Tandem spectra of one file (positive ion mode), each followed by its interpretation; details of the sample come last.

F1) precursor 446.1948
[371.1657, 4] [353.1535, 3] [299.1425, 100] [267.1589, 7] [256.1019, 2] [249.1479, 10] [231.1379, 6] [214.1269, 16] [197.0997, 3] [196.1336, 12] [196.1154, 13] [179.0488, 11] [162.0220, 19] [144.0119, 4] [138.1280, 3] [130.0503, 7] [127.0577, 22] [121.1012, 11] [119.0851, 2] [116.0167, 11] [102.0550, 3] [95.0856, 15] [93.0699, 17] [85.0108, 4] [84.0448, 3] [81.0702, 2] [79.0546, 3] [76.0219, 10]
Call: Best ion formula, uncertain: C19H32N3O7S+. Observed at 2.7 min.
Peaks:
- m/z 76.0219 C2H6NS+
- m/z 93.0699 C7H9+
- m/z 95.0856 C7H11+
- m/z 116.0167 C4H6NOS+
- m/z 121.1012 C9H13+
- m/z 127.0577 C7H11S+
- m/z 130.0503 C5H8NO3+
- m/z 144.0119 C5H6NO2S+
- m/z 162.0220 C5H8NO3S+
- m/z 196.1154 C11H18NS+
- m/z 196.1336 C11H18NO2+
- m/z 214.1269 C11H20NOS+
- m/z 231.1379 C15H19O2+
- m/z 249.1479 C15H21O3+
- m/z 267.1589 C15H23O4+
- m/z 299.1425 C14H23N2O3S+

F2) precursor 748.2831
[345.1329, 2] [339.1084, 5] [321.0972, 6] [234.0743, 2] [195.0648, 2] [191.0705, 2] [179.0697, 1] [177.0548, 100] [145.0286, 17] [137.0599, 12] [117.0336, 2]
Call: Formula candidates: C36H46NO16+, score 0.37. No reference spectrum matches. Observed at 2.7 min.

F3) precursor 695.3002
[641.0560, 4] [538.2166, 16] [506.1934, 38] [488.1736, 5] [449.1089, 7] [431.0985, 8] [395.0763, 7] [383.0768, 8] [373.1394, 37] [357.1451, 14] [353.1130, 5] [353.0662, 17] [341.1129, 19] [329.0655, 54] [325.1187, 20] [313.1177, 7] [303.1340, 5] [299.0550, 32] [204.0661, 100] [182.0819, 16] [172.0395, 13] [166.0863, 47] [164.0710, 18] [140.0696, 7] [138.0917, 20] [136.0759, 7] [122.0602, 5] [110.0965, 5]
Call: By mass alone: 138.0917 C8H12NO+, 136.0759 C8H10NO+. Formula: undetermined. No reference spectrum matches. Observed at 2.7 min.

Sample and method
Organism: Cucumis melo
Instrument: Q Exactive
Study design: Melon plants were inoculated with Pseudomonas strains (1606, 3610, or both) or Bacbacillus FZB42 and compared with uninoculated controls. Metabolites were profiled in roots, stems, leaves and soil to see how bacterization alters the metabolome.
Treatment: Pseudomonas 1606 and 3610 together
Material: stem 2
Data set: bacterized plants
